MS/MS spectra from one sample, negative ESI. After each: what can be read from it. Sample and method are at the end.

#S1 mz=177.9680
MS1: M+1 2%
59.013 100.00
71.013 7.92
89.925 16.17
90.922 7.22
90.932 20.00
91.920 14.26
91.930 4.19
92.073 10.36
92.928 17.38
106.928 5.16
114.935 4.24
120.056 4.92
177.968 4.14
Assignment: Likely inorganic or metal-containing ion. Confidence 0.80. RT 738 s. Energy setting: 24.

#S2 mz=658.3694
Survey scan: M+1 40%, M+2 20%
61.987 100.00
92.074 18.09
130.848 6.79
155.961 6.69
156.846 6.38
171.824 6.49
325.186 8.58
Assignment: Candidate ion formulas, none certain: C33H57NO10P- 0.30. RT 738 s. Energy setting: 24.

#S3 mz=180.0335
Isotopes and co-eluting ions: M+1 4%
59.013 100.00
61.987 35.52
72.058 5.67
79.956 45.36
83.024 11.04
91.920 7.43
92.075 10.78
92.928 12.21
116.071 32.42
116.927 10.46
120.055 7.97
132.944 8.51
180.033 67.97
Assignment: Candidate ion formulas, none certain: C5H10NO4S- 0.75. Under C5H10NO4S-: main product ions: 116.071 C5H10NO2-, 59.013 C2H3O2-. RT 739 s. Energy setting: 24.

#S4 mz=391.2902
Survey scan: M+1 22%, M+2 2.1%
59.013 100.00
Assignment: Candidate ion formulas, none certain: C21H43O4S- 0.17. RT 739 s. Energy setting: 24.

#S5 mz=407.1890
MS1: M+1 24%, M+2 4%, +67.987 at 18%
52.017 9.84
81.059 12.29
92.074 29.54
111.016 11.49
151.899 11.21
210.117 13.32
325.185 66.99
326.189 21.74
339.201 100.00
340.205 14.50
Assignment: Best ion formula, uncertain: C20H32NaO5S-. Another ion of the same compound would help confirm this. Confidence 0.66. RT 740 s. Energy setting: 24.

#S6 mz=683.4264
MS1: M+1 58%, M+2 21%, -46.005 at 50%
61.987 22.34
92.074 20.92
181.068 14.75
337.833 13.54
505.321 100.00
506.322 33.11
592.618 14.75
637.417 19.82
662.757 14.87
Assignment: Candidate ion formulas, none certain: C39H59N2O8- 0.09. Neutral losses: CH2O2 to 637.417. RT 740 s. Energy setting: 24.

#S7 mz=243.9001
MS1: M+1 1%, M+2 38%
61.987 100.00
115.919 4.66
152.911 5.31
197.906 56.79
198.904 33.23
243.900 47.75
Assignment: Likely inorganic or metal-containing ion. Confidence 0.80. RT 740 s. Energy setting: 24.

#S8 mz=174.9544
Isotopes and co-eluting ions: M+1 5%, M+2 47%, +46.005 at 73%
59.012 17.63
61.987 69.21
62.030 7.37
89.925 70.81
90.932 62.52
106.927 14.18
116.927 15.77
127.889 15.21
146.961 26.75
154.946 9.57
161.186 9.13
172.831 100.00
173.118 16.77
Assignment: Likely inorganic or metal-containing ion. Confidence 0.80. RT 740 s. Energy setting: 24.

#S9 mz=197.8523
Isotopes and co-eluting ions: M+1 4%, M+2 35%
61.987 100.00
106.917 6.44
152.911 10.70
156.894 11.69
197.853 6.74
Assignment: Likely inorganic or metal-containing ion. Confidence 0.80. RT 741 s. Energy setting: 24.

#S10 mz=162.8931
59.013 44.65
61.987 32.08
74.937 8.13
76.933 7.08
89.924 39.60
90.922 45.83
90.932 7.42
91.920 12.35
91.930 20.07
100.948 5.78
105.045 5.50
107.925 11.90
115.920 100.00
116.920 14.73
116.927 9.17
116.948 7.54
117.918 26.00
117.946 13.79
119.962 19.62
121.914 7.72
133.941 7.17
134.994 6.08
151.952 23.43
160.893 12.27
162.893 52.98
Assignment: Likely inorganic or metal-containing ion. Confidence 0.80. RT 742 s. Energy setting: 24.

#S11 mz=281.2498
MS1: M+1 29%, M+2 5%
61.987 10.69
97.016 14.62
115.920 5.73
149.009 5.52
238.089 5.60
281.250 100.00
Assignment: Best ion formula, uncertain: C18H33O2-. A better scan would help confirm this. RT 743 s. Energy setting: 24.

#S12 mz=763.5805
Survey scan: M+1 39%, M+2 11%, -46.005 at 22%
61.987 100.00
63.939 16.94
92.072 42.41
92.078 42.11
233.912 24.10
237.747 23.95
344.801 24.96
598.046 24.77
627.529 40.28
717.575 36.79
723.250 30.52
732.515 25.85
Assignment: Neutral losses: CH2O2 to 717.575. RT 744 s. Energy setting: 24.

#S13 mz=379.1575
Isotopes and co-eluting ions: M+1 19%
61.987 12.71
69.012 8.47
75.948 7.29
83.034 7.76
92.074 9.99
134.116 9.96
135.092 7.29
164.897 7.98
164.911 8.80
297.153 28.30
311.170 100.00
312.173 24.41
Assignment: Best ion formula, uncertain: C18H28NaO5S-. Another ion of the same compound would help confirm this. Confidence 0.59. RT 744 s. Energy setting: 24.

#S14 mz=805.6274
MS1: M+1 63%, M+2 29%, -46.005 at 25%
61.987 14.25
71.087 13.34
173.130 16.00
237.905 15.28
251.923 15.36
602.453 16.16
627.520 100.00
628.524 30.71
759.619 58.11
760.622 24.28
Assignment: Neutral losses: CH2O2 to 759.619. RT 745 s. Energy setting: 24.

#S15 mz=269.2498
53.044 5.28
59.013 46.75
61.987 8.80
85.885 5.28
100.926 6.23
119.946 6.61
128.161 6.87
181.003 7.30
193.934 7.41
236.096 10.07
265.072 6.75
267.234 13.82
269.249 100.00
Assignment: Ion formula C17H33O2-; adduct and structure open. A better scan would help confirm this. The spectrum may be mixed. RT 745 s. Energy setting: 24.

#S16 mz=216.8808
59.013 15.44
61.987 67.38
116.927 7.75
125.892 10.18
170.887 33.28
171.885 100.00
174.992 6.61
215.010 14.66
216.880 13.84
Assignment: Likely inorganic or metal-containing ion. Confidence 0.80. RT 745 s. Energy setting: 24.

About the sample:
Sample origin: Homo sapiens
MS platform: Thermo Q Exactive Orbitrap
Study design: Untargeted lipidomics of three human cell types (THP1, K562 and mobilized peripheral blood CD34+ cells) at baseline, focusing on phospholipids relevant to endosomal antiviral immunity. The design compares cell types, each with three replicates, in both ionisation polarities.
Material: cultured cells
Strain: K562
Genotype: IFITM3 overexpression
Run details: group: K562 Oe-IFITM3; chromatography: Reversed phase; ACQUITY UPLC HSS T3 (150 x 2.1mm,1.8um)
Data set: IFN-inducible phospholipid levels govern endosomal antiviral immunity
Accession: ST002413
